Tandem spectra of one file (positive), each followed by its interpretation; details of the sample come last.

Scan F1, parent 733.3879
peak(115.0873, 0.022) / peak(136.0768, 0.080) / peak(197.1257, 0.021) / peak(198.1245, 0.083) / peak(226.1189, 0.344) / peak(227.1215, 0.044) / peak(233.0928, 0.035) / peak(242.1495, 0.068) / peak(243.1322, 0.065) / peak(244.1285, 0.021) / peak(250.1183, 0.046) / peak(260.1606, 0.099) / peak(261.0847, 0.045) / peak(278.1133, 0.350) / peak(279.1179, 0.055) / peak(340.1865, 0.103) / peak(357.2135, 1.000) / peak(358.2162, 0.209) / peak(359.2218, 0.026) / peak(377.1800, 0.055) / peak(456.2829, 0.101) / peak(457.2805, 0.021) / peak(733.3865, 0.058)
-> [M+H]+ of C34H52N8O10; a weak lead is CCC(C)C(NC(=O)C1CCCN1C(=O)C(Cc1ccc(O)cc1)NC(=O)C(CC(N)=O)NC(=O)C(N)CCC(N)=O)C(=O)NC(C(=O)O)C(C)C or something close to it. Likely class: Carboxylic acids and derivatives. Estimated probability 0.50. Eluted at 3.9 min.
Fragment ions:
242.1495 C11H20N3O3+
243.1322 C11H19N2O4+
250.1183 C12H16N3O3+
456.2829 C26H38N3O4+
733.3865 precursor

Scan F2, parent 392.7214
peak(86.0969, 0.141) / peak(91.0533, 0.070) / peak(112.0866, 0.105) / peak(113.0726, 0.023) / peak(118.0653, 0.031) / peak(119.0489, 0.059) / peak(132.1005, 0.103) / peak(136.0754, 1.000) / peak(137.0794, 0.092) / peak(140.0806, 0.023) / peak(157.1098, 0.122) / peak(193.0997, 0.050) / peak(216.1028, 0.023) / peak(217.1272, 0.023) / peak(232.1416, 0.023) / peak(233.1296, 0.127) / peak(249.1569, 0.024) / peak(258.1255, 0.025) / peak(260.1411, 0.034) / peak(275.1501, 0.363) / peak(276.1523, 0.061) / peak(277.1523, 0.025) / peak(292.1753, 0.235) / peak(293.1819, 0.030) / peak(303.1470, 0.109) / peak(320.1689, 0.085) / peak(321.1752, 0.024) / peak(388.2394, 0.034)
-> Fragments with one fitting formula: 136.0754 C8H10NO+, 91.0533 C7H7+, 86.0969 C5H12N+. No formula scored well. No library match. Eluted at 3.9 min.

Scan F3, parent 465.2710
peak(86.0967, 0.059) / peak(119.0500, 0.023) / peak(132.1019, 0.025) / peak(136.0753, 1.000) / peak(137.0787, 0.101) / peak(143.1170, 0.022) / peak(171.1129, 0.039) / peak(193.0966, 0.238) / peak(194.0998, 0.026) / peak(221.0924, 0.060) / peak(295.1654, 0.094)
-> Ion C23H37N4O6+, likely [M+H]+ of C23H36N4O6; structure open. This scan alone may not settle the call. Estimated probability 0.87. Eluted at 3.9 min.
Fragment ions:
86.0967 C5H12N+
136.0753 C8H10NO+
193.0966 C10H13N2O2+
221.0924 C11H13N2O3+
295.1654 C15H23N2O4+

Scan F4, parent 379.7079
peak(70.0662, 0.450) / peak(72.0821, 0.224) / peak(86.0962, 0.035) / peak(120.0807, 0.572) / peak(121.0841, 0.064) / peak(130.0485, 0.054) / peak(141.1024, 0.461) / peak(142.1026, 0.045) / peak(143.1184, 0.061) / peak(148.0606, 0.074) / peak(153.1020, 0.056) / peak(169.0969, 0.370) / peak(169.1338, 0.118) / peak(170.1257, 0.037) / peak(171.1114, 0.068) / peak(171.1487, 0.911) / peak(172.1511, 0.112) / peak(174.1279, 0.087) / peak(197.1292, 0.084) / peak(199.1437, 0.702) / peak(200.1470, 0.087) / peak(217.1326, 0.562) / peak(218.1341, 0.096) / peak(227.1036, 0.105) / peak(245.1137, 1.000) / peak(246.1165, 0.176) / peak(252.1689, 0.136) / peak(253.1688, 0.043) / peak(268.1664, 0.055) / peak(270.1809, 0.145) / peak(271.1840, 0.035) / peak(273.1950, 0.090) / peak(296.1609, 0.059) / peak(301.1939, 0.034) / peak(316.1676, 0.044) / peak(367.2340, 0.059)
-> Fragments with one fitting formula: 174.1279 C12H16N+, 169.1338 C9H17N2O+, 153.1020 C8H13N2O+, 141.1024 C7H13N2O+, 130.0485 C5H8NO3+, 120.0807 C8H10N+. No formula scored well. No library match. Eluted at 3.9 min.

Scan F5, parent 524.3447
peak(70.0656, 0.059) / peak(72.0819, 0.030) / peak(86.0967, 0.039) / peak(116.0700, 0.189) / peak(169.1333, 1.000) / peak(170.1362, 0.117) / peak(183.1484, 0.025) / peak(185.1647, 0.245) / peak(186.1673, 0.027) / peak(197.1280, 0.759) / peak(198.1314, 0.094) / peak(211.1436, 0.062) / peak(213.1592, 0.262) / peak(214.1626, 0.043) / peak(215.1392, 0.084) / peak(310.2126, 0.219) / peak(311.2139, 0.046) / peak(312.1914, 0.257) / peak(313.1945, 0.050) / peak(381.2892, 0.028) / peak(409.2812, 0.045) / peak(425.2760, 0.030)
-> [M+H]+ of C26H45N5O6; a weak lead is CC(C)CC(NC(=O)C(N)C(C)C)C(=O)N1CCCC1C(=O)NC(C(=O)N1CCCC1C(=O)O)C(C)C or something close to it. Estimated probability 0.59. Eluted at 3.9 min.
Fragment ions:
70.0656 C4H8N+
116.0700 C5H10NO2+
169.1333 C9H17N2O+
185.1647 C10H21N2O+
197.1280 C10H17N2O2+
211.1436 C11H19N2O2+
213.1592 C11H21N2O2+
215.1392 C10H19N2O3+
312.1914 C15H26N3O4+
Candidates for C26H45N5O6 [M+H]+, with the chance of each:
CC(C)CC(NC(=O)C(N)C(C)C)C(=O)N1CCCC1C(=O)NC(C(=O)N1CCCC1C(=O)O)C(C)C 0.59
CCC(C)C(NC(=O)C(N)C(C)C)C(=O)N1CCCC1C(=O)NC(C(=O)N1CCCC1C(=O)O)C(C)C (in silico) 0.03
none of these 0.38

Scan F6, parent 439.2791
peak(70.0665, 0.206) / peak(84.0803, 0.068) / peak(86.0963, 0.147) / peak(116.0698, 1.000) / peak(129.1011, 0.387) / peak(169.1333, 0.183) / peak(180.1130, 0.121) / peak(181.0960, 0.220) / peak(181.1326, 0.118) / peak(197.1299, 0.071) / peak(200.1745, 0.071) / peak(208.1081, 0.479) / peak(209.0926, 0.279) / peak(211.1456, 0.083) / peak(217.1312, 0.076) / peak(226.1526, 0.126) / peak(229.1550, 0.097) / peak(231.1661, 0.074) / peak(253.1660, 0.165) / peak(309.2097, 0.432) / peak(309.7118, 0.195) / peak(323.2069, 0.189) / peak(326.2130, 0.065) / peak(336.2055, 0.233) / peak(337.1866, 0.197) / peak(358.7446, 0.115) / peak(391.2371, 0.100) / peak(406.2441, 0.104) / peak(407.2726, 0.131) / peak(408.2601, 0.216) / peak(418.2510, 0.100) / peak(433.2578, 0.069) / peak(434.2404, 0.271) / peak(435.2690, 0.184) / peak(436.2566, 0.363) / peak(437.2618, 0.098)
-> Fragments with one fitting formula: 169.1333 C9H17N2O+, 116.0698 C5H10NO2+, 86.0963 C5H12N+, 84.0803 C5H10N+. No formula scored well. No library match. Eluted at 3.8 min.

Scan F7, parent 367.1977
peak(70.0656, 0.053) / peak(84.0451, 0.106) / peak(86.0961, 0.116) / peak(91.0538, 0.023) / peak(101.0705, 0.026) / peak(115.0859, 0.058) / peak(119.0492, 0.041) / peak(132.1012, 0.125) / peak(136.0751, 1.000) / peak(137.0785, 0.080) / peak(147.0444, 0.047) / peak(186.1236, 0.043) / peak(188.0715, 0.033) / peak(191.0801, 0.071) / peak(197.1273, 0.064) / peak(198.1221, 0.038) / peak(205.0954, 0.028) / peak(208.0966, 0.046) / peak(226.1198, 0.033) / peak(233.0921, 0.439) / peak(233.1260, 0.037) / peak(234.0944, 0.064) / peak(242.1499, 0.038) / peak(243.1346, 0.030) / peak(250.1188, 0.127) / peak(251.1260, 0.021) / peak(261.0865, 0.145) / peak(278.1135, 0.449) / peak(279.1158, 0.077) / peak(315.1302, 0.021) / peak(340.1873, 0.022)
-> Fragments with one fitting formula: 115.0859 C5H11N2O+, 86.0961 C5H12N+, 84.0451 C4H6NO+, 70.0656 C4H8N+. Candidate ion formulas, none certain: C17H27N4O5+ (score 0.14, explains 91%). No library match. Eluted at 3.9 min.

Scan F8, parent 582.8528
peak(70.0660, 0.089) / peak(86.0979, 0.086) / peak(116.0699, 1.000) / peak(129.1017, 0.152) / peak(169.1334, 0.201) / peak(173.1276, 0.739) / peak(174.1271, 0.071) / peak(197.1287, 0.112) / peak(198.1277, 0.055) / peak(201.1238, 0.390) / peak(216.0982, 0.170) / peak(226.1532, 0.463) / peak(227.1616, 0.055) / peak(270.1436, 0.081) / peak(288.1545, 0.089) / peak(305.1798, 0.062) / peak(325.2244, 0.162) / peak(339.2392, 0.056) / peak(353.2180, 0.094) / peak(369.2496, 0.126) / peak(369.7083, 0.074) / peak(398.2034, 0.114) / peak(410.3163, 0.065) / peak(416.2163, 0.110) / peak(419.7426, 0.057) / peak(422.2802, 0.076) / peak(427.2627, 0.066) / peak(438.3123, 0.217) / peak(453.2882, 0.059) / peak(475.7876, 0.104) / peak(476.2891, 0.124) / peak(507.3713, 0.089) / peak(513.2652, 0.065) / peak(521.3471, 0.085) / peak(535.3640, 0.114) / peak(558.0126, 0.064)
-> Fragments with one fitting formula: 174.1271 C12H16N+, 169.1334 C9H17N2O+, 116.0699 C5H10NO2+. No formula scored well. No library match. Eluted at 4.0 min.

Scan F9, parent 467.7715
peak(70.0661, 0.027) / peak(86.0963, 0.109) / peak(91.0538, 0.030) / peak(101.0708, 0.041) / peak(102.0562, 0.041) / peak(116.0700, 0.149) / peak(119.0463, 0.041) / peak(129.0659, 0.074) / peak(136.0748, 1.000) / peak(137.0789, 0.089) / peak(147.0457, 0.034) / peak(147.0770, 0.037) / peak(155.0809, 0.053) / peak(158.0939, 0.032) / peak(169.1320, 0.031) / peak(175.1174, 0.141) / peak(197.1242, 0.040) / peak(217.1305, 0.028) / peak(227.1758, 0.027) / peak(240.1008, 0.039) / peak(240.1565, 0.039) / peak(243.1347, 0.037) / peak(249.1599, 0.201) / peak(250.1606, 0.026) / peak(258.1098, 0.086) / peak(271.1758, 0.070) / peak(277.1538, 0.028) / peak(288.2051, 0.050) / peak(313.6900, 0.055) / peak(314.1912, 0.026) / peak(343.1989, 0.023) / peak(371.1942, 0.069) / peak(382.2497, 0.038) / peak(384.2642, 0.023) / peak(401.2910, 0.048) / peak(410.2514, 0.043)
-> Fragments with one fitting formula: 116.0700 C5H10NO2+, 86.0963 C5H12N+. No formula scored well. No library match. Eluted at 4.0 min.

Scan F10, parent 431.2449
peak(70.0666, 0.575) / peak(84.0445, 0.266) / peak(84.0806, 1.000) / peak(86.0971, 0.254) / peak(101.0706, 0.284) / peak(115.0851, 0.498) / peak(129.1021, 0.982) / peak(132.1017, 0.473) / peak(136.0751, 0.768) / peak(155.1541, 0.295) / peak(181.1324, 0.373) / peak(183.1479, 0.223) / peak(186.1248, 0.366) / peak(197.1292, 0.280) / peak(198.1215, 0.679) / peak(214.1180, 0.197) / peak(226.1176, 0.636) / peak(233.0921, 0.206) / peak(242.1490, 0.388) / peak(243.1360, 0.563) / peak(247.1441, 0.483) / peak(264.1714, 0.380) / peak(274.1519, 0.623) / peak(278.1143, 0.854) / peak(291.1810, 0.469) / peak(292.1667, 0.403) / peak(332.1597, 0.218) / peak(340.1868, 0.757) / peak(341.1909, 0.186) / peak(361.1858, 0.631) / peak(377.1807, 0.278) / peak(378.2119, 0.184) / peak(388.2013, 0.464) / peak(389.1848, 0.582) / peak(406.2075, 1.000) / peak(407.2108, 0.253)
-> Fragments with one fitting formula: 155.1541 C9H19N2+, 132.1017 C6H14NO2+, 129.1021 C6H13N2O+, 101.0706 C4H9N2O+, 86.0971 C5H12N+, 84.0806 C5H10N+, 84.0445 C4H6NO+. No formula scored well. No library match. Eluted at 3.7 min.

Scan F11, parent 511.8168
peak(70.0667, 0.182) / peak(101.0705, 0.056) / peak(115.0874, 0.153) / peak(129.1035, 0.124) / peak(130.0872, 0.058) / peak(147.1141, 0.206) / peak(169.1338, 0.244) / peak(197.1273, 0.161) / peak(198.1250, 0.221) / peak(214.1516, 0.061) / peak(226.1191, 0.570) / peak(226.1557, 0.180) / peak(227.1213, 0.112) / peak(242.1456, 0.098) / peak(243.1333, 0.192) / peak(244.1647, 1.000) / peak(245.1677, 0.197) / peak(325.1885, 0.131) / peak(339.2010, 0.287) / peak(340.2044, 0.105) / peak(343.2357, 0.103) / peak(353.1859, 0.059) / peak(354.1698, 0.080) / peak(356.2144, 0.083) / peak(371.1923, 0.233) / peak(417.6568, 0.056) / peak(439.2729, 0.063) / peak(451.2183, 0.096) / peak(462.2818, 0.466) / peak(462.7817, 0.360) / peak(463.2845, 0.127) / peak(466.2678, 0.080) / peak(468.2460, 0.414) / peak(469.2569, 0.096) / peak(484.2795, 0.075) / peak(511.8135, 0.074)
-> Fragments with one fitting formula: 169.1338 C9H17N2O+, 101.0705 C4H9N2O+. No formula scored well. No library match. Eluted at 3.9 min.

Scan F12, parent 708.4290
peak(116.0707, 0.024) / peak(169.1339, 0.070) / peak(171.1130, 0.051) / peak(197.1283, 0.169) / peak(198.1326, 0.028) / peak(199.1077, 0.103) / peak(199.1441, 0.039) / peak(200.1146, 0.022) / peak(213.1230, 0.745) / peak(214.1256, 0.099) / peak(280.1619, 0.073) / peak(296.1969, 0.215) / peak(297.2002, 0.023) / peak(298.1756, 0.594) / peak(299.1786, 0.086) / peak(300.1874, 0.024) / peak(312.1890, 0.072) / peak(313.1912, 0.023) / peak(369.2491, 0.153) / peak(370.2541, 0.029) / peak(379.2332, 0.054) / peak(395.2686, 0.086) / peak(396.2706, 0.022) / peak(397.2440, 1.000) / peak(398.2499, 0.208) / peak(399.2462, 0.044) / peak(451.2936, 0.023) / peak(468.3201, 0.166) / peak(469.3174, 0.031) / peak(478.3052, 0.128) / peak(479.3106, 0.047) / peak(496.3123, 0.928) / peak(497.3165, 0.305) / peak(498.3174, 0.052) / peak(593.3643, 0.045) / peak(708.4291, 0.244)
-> Likely CC(C)C(NC(=O)C(NC(=O)C1CCCN1C(=O)C(N)C(C)O)C(C)C)C(=O)NC(C(=O)N1CCCC1C(=O)N1CCCC1C(=O)O)C(C)C or a close isomer (C34H57N7O9, [M+H]+). Estimated probability 0.79. Eluted at 3.7 min.
Fragment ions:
169.1339 C9H17N2O+
171.1130 C8H15N2O2+
197.1283 C10H17N2O2+
199.1077 C9H15N2O3+
213.1230 C10H17N2O3+
395.2686 C25H35N2O2+
468.3201 C28H42N3O3+
708.4291 precursor
Candidates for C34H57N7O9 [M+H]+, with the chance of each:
CC(C)C(NC(=O)C(NC(=O)C1CCCN1C(=O)C(N)C(C)O)C(C)C)C(=O)NC(C(=O)N1CCCC1C(=O)N1CCCC1C(=O)O)C(C)C 0.79
none of these 0.21

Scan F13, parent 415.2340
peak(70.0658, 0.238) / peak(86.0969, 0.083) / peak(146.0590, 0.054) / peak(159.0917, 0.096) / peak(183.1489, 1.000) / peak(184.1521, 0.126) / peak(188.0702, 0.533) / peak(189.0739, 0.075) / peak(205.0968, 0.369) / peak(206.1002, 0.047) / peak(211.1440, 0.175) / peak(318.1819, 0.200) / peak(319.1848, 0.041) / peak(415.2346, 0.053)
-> [M+H]+ of C22H30N4O4; a weak lead is CCC(C)C(NC(=O)C1CCCN1)C(=O)NC(Cc1c[nH]c2ccccc12)C(=O)O or something close to it. Estimated probability 0.52. Eluted at 4.0 min.
Fragment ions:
70.0658 C4H8N+
86.0969 C5H12N+
146.0590 C9H8NO+
159.0917 C10H11N2+
183.1489 C10H19N2O+
188.0702 C11H10NO2+
205.0968 C11H13N2O2+
211.1440 C11H19N2O2+
415.2346 precursor
Candidates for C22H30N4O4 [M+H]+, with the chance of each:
CC(C)CC(NC(=O)C1CCCN1)C(=O)NC(Cc1c[nH]c2ccccc12)C(=O)O 0.23
CCC(C)C(NC(=O)C1CCCN1)C(=O)NC(Cc1c[nH]c2ccccc12)C(=O)O 0.10
none of these 0.67

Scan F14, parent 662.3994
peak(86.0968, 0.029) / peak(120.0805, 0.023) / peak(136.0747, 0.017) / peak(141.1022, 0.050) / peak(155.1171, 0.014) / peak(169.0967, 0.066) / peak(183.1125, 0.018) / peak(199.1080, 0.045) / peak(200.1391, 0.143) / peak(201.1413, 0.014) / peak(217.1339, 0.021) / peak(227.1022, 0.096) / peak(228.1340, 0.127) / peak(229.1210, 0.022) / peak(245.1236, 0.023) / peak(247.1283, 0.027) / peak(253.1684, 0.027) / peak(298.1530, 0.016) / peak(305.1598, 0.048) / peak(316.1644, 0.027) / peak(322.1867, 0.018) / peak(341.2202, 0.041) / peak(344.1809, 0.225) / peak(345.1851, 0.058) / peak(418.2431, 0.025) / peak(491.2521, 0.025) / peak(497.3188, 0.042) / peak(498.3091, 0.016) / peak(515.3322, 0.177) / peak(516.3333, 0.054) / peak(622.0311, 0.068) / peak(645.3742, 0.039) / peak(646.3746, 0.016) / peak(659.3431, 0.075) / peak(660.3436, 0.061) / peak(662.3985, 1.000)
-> Fragments with one fitting formula: 141.1022 C7H13N2O+, 120.0805 C8H10N+, 86.0968 C5H12N+. Candidate ion formulas, none certain: C35H56N3O9+ (score 0.11, explains 85%). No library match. Eluted at 4.0 min.

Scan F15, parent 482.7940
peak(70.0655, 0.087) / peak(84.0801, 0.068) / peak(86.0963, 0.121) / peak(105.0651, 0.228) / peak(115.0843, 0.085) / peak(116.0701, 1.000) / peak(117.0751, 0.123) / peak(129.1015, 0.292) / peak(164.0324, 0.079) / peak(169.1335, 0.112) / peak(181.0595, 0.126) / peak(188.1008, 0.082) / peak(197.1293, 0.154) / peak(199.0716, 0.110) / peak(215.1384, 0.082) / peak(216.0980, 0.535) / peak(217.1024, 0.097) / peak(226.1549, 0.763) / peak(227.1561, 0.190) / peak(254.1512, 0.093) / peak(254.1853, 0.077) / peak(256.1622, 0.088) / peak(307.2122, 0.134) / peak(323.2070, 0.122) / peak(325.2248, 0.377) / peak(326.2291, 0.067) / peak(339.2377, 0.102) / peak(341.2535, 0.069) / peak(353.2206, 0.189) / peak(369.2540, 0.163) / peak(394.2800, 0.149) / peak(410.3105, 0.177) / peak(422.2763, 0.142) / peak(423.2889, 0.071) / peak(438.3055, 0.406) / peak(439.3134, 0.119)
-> Fragments with one fitting formula: 169.1335 C9H17N2O+, 116.0701 C5H10NO2+, 105.0651 C3H9N2O2+, 86.0963 C5H12N+, 84.0801 C5H10N+, 70.0655 C4H8N+. No formula scored well. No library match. Eluted at 3.8 min.

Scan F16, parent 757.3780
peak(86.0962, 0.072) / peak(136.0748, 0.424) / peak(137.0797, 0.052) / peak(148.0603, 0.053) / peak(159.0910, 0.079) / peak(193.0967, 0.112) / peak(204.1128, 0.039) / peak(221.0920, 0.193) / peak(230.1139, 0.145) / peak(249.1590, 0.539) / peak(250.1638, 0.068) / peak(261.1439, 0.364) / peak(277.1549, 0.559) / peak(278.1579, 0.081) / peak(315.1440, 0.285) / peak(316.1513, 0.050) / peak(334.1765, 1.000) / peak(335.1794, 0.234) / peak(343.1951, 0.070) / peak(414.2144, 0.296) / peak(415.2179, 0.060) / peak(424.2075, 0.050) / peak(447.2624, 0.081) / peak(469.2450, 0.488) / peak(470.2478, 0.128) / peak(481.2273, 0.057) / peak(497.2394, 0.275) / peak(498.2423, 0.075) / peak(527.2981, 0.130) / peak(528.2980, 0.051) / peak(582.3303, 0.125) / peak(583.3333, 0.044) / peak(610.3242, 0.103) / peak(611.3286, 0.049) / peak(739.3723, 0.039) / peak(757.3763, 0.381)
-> [M+H]+ of C37H52N6O11; a weak lead is CC(C)CC(NC(=O)C(N)Cc1ccc(O)cc1)C(=O)NCC(=O)NC(Cc1ccc(O)cc1)C(=O)NC(CC(C)C)C(=O)NC(CCC(=O)O)C(=O)O or something close to it. Estimated probability 0.66. Eluted at 4.0 min.
Fragment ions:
86.0962 C5H12N+
136.0748 C8H10NO+
159.0910 C10H11N2+
193.0967 C10H13N2O2+
221.0920 C11H13N2O3+
249.1590 C14H21N2O2+
277.1549 C15H21N2O3+
424.2075 C20H30N3O7+
481.2273 C22H33N4O8+
497.2394 C26H33N4O6+
757.3763 precursor
Candidates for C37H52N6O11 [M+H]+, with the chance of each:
CC(C)CC(NC(=O)C(N)Cc1ccc(O)cc1)C(=O)NCC(=O)NC(Cc1ccc(O)cc1)C(=O)NC(CC(C)C)C(=O)NC(CCC(=O)O)C(=O)O 0.66
none of these 0.34

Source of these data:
Source given for the study: food metagenome
Mass spectrometer: maXis
Sample: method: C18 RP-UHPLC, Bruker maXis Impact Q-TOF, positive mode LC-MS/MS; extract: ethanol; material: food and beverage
Title: Global Foodomics dataset 3500
Accession: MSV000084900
